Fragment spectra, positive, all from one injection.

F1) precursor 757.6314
Abundant (>33%): 757.6332 [precursor]
Less abundant (8-33%): 421.3271 [C24H46NaO4+]
Low abundance (<8%): 613.5183 [C38H70NaO4+ (loss of C8H16O2)] 614.5221 422.3264 329.1595 267.1197 [C12H20NaO5+] 423.3429 [C24H48NaO4+] 441.2072 325.1524
Call: Ion formula probably C46H86NaO6+. RT = 638 s

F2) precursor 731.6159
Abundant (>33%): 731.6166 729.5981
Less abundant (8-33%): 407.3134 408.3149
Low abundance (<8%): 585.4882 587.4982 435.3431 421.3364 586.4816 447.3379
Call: Ion formula probably C44H84NaO6+. This scan alone may not settle the call. RT = 619 s

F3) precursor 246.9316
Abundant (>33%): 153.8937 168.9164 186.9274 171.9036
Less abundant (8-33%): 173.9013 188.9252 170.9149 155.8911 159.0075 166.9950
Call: Reads as inorganic or metal-containing ion. RT = 698 s

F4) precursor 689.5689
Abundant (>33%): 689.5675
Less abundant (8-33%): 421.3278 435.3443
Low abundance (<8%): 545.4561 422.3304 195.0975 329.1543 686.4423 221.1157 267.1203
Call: Ion formula probably C41H78NaO6+. RT = 581 s

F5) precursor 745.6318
Abundant (>33%): 745.6314 [precursor]
Less abundant (8-33%): 421.3300 601.5160 [C37H70NaO4+ (loss of C8H16O2)] 449.3599 [C26H50NaO4+]
Low abundance (<8%): 407.3136 [C23H44NaO4+] 602.5203 743.6151 450.3643 408.3200 422.3341
Call: Ion formula probably C45H86NaO6+. RT = 657 s

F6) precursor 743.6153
Abundant (>33%): 743.6160 [precursor]
Less abundant (8-33%): 421.3279 [C24H46NaO4+] 407.3134 [C23H44NaO4+]
Low abundance (<8%): 599.5001 [C37H68NaO4+ (loss of C8H16O2)] 600.5022 422.3304 447.3417 408.3173 251.1252 [C12H20NaO4+] 448.3452
Call: Ion formula probably C45H84NaO6+. RT = 603 s

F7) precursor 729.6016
Abundant (>33%): 729.6021 [precursor]
Less abundant (8-33%): 585.4854 [C36H66NaO4+ (loss of C8H16O2)] 586.4860
Low abundance (<8%): 447.3451 407.3109 421.3293 [C24H46NaO4+] 197.0764 435.3430 [C25H48NaO4+] 727.6107 195.0662
Call: Likely formula C44H82O6 ([M+Na]+, ion C44H82NaO6+). This scan alone may not settle the call. RT = 617 s

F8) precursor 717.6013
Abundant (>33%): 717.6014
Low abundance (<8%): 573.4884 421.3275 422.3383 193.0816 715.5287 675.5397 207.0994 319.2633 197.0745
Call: Ion formula probably C45H81O6+. This scan alone may not settle the call. RT = 596 s

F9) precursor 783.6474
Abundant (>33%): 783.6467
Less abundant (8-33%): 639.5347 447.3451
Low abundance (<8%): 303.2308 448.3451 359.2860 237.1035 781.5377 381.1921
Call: Ion formula probably C48H88NaO6+. This scan alone may not settle the call. RT = 650 s

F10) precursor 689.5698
Abundant (>33%): 689.5702 [precursor]
Less abundant (8-33%): 545.4553 [C33H62NaO4+ (loss of C8H16O2)]
Low abundance (<8%): 546.4566 365.2626 379.2840 [C23H39O4+] 435.3432 [C25H48NaO4+] 421.3259 237.1123 [C13H17O4+] 380.2801 366.2606
Call: Ion formula probably C41H78NaO6+. RT = 613 s

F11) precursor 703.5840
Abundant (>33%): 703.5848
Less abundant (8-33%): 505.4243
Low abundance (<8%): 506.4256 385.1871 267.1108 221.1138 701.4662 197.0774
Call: Ion formula probably C42H80NaO6+. This scan alone may not settle the call. RT = 642 s

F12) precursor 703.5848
Abundant (>33%): 703.5839 [precursor]
Low abundance (<8%): 421.3320 [C26H45O4+] 701.5732 387.1965 701.5118 391.2086 197.0785 [C8H14NaO4+] 195.1025 [C11H15O3+] 253.1407 [C12H22NaO4+] 267.1211 [C12H20NaO5+]
Call: Ion formula probably C42H80NaO6+. RT = 602 s

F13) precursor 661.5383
Abundant (>33%): 661.5402 [precursor]
Low abundance (<8%): 393.2974 [C22H42NaO4+] 394.3033 291.2303 [C17H32NaO2+] 181.0834 [C8H14NaO3+] 329.1544 167.1064 [C10H15O2+] 505.4180 551.3292 659.4786
Call: Ion formula probably C39H74NaO6+. RT = 590 s

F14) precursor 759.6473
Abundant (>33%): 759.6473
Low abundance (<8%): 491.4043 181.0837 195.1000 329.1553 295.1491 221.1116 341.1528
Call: Ion formula probably C46H88NaO6+. RT = 607 s

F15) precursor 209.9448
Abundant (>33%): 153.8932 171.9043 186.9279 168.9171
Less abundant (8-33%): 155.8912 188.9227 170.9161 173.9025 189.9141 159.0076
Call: Reads as inorganic or metal-containing ion. RT = 680 s

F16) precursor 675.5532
Abundant (>33%): 675.5541 [precursor]
Low abundance (<8%): 393.2989 [C24H41O4+] 394.3024 505.4290 329.1589 193.1206 [C10H18NaO2+] 267.1906 305.2489 195.1010 [C11H15O3+] 268.2046
Call: Ion formula probably C40H76NaO6+. This scan alone may not settle the call. RT = 619 s

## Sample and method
Mass spectrometer: maXis
Preparation in this study: Chemically synthesized acyl ester mixtures; LC-MS/MS on Bruker maXis HD Q-ToF, Kinetex polar C18 column, water/acetonitrile with 0.1% formic acid gradient, positive mode.
This injection: method: LC-MS/MS, maXis Q-ToF, positive mode; material: synthetic acyl ester mixture with fatty acid C8:0; run type: standard
Study: Synthetic mixtures of acyl esters
Tags: acyl esters, lipid
